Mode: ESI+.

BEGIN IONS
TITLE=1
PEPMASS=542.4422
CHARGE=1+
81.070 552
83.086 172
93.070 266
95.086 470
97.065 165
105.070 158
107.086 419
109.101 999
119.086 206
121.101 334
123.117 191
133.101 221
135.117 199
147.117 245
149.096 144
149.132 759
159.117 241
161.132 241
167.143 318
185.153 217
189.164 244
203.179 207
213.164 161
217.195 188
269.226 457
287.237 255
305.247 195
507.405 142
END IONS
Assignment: Mass differences fit H2O + NH3 to 507.405. Tentative formulas, best first: C31H60NO6+ (96% of fragment height). Assuming C31H60NO6+: assigned ions: 507.405 C31H55O5+, 287.237 C20H31O+, 269.226 C20H29+, 217.195 C16H25+, 213.164 C16H21+, 203.179 C15H23+, 189.164 C14H21+, 185.153 C11H21O2+, 167.143 C11H19O+, 161.132 C12H17+, 159.117 C12H15+, 149.132 C11H17+, 149.096 C10H13O+, 147.117 C11H15+, 135.117 C10H15+, 133.101 C10H13+, 123.117 C9H15+, 121.101 C9H13+, 119.086 C9H11+, 109.101 C8H13+, 107.086 C8H11+, 105.070 C8H9+, 97.065 C6H9O+, 95.086 C7H11+, 93.070 C7H9+, 83.086 C6H11+, 81.070 C6H9+. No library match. Retention 7.2 min.

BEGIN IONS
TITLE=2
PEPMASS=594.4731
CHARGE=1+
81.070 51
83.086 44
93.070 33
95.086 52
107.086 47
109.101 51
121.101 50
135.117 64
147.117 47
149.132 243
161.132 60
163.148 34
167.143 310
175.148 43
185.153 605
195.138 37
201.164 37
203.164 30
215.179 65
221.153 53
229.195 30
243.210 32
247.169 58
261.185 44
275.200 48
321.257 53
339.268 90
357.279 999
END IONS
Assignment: Ion C35H64NO6+, likely [M+NH4]+ of C35H60O6; structure open. Retention 7.2 min.
Annotated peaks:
- 321.257 C24H33+
- 275.200 C18H27O2+
- 261.185 C17H25O2+
- 247.169 C16H23O2+
- 221.153 C14H21O2+
- 215.179 C16H23+
- 185.153 C11H21O2+
- 175.148 C13H19+
- 167.143 C11H19O+
- 161.132 C12H17+
- 149.132 C11H17+
- 147.117 C11H15+
- 135.117 C10H15+
- 121.101 C9H13+
- 109.101 C8H13+
- 107.086 C8H11+
- 95.086 C7H11+
- 83.086 C6H11+
- 81.070 C6H9+

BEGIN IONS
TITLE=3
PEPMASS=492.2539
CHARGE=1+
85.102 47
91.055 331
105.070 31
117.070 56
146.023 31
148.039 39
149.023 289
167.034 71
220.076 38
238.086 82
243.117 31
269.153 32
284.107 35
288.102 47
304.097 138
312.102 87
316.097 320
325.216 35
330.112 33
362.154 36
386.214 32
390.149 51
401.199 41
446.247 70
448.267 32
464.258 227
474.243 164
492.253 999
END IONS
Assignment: Mass differences fit H2O to 474.243, CO to 464.258, CH2O2 to 446.247. Tentative formulas, best first: C33H34NO3+ (96% of fragment height); C25H38N3O5S+ (100% of fragment height); C26H39NO6P+ (100% of fragment height). Assuming C33H34NO3+: main product ions: 474.243 C33H32NO2+, 464.258 C32H34NO2+, 448.267 C32H34NO+, 446.247 C32H32NO+, 390.149 C27H20NO2+, 386.214 C26H28NO2+, 362.154 C26H20NO+, 330.112 C21H16NO3+, 316.097 C20H14NO3+, 312.102 C21H14NO2+, 304.097 C19H14NO3+, 288.102 C19H14NO2+, 284.107 C20H14NO+, 269.153 C18H21O2+, 243.117 C19H15+, 238.086 C15H12NO2+, 220.076 C15H10NO+, 149.023 C8H5O3+, 148.039 C8H6NO2+, 117.070 C9H9+, 105.070 C8H9+, 91.055 C7H7+, 85.102 C6H13+. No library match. Retention 7.2 min.

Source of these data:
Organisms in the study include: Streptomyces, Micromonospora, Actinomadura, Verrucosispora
Acquired on: Q Exactive
Preparation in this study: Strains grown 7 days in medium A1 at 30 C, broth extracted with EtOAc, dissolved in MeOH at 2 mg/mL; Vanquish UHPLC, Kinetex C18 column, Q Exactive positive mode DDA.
Sample: time: 7 days; extract: ethyl acetate; method: Q Exactive, C18, positive mode; material: bacterial culture crude extract; strain: PTE-034; medium: medium A1
Project: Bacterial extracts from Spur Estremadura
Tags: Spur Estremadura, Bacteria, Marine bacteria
